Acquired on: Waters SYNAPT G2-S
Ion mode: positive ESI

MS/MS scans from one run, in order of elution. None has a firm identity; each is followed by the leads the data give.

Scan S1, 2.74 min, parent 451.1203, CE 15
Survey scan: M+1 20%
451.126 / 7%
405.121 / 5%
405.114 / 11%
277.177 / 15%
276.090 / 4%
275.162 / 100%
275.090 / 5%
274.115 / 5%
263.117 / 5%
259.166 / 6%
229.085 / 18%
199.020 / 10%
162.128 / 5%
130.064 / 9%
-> Precursor loses CH2O2 to 405.114. By mass alone: 162.128 C11H16N+. Tentative formulas, best first: C17H27N2O8S2+ (92% of fragment height).

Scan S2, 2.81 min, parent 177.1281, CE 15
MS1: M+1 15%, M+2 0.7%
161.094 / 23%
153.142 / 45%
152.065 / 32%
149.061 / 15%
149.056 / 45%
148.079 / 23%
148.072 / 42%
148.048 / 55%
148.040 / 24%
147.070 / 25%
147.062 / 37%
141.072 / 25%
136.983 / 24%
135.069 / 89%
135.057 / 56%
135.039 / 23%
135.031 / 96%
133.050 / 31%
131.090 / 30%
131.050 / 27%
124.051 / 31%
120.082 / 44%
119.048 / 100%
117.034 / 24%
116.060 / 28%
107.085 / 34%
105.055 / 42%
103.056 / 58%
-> By mass alone: 120.082 C8H10N+, 107.085 C8H11+. Often a marker: 120.082 (phenylalanine immonium); isomers are possible.

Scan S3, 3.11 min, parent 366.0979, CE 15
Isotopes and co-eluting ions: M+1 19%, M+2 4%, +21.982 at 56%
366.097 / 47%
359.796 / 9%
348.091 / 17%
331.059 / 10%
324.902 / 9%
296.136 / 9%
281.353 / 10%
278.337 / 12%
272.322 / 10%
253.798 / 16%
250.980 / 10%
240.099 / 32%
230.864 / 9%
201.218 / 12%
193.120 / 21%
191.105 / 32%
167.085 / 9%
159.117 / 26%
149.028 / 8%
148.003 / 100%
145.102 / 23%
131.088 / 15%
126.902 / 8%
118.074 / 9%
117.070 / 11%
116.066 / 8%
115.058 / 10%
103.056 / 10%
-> Precursor loses H2O + NH3 to 331.059. By mass alone: 159.117 C12H15+, 145.102 C11H13+, 103.056 C8H7+.

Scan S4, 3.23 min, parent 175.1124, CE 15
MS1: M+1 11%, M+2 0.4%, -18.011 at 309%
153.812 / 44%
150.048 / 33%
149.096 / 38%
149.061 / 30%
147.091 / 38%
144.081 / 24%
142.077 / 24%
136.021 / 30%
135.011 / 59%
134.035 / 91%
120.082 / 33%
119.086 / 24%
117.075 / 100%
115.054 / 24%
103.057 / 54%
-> By mass alone: 120.082 C8H10N+, 119.086 C9H11+, 115.054 C9H7+. Often a marker: 120.082 (phenylalanine immonium); isomers are possible.

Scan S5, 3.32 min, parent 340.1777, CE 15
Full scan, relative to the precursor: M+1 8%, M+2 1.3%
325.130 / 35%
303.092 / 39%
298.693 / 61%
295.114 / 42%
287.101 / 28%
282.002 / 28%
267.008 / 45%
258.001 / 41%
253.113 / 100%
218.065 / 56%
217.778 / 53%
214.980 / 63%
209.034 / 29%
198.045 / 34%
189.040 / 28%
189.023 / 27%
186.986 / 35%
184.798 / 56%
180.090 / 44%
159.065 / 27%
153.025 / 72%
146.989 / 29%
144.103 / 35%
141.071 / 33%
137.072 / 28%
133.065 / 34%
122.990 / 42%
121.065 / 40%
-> By mass alone: 144.103 C7H14NO2+, 141.071 C11H9+.

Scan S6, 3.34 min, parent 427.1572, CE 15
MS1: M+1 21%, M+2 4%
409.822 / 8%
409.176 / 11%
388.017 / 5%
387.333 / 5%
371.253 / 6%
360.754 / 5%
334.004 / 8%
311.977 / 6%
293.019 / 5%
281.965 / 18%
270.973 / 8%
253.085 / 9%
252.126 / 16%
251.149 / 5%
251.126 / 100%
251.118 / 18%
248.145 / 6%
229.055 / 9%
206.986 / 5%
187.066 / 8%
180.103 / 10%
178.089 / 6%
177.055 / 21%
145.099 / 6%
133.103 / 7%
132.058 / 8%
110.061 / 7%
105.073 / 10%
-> Precursor loses C6H8O6 to 251.126. By mass alone: 110.061 C6H8NO+.

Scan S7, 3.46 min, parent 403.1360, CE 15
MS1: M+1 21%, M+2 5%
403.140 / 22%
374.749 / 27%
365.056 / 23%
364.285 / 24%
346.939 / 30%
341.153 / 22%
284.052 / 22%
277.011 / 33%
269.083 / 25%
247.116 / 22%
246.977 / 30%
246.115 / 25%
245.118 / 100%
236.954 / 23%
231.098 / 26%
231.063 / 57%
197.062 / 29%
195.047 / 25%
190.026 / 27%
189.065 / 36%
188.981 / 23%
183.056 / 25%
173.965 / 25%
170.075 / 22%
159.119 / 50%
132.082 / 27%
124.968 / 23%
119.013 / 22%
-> Tentative composition C19H24NaO8+. A better scan would help confirm this. Much of the strong signal is not assigned to this ion.

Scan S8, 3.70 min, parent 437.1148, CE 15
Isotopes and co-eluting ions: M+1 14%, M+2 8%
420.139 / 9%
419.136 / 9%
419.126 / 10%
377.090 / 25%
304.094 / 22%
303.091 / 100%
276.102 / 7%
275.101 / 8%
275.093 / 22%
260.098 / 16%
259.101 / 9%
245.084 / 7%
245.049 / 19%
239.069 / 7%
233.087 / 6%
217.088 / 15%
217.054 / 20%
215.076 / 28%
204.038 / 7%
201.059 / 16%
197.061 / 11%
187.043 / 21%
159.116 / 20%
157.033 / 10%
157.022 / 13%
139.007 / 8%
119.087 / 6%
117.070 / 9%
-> By mass alone: 119.087 C9H11+, 117.070 C9H9+.

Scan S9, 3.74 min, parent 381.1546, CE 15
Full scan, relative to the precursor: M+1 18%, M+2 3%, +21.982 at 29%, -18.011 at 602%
271.134 / 5% C17H19O3+
207.099 / 9%
173.060 / 14% C11H9O2+
160.120 / 15%
159.117 / 100% C12H15+
145.066 / 5% C10H9O+
129.070 / 6% C10H9+
120.090 / 5%
119.086 / 48% C9H11+
117.071 / 36% C9H9+
115.054 / 5% C9H7+
-> Likely formula C19H24O8 ([M+H]+, ion C19H25O8+). (p = 0.75)

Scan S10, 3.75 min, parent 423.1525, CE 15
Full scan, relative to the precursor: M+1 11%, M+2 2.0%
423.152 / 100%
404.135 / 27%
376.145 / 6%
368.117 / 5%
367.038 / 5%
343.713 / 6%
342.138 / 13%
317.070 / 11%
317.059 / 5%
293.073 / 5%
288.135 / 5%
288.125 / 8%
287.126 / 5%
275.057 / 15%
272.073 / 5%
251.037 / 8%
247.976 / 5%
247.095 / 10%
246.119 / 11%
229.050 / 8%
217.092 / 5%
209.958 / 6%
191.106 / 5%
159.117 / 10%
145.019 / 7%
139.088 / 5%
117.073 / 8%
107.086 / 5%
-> Tentative composition C19H26NaO9+. The selected precursor is its M+2 isotope peak.

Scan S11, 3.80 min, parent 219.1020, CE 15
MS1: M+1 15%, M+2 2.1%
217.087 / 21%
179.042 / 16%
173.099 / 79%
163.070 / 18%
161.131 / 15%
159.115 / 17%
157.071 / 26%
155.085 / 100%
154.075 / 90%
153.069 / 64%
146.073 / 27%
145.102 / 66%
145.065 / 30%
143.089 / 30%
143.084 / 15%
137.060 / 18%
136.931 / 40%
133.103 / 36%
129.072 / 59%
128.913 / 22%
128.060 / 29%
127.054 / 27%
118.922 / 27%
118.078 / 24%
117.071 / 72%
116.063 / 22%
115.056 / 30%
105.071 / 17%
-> The ion is C13H15O3+.

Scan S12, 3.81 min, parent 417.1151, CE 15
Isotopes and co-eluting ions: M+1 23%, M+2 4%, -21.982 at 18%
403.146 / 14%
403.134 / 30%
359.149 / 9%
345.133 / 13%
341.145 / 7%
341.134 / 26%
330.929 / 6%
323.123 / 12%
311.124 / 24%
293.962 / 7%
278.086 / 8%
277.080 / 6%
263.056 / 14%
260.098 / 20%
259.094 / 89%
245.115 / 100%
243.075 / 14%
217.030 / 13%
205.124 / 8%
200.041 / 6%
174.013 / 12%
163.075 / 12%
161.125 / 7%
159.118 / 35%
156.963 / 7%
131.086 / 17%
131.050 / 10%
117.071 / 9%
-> By mass alone: 159.118 C12H15+, 131.086 C10H11+, 117.071 C9H9+.

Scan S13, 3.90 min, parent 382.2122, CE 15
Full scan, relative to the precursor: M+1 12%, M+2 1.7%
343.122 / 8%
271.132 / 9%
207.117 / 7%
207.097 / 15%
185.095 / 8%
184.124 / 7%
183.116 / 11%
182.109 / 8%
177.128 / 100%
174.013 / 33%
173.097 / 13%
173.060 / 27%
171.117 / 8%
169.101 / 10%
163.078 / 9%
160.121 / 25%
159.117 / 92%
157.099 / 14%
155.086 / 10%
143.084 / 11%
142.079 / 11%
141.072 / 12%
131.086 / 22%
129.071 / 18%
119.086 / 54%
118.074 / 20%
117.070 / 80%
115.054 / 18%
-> By mass alone: 169.101 C13H13+, 159.117 C12H15+, 155.086 C12H11+, 131.086 C10H11+, 129.071 C10H9+, 119.086 C9H11+, 117.070 C9H9+, 115.054 C9H7+.

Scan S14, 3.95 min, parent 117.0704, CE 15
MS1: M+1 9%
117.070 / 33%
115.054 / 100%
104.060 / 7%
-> Tentative composition C9H9+.

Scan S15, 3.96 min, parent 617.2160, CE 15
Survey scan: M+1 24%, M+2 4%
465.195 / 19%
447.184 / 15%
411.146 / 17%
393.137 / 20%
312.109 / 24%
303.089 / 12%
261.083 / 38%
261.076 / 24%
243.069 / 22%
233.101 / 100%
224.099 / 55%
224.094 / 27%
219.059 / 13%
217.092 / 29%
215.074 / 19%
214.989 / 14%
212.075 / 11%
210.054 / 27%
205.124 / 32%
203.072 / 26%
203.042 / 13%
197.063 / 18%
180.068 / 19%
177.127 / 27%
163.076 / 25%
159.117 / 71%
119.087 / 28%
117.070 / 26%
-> By mass alone: 117.070 C9H9+. Tentative formulas, best first: C24H38N2NaO15+ (100% of fragment height).
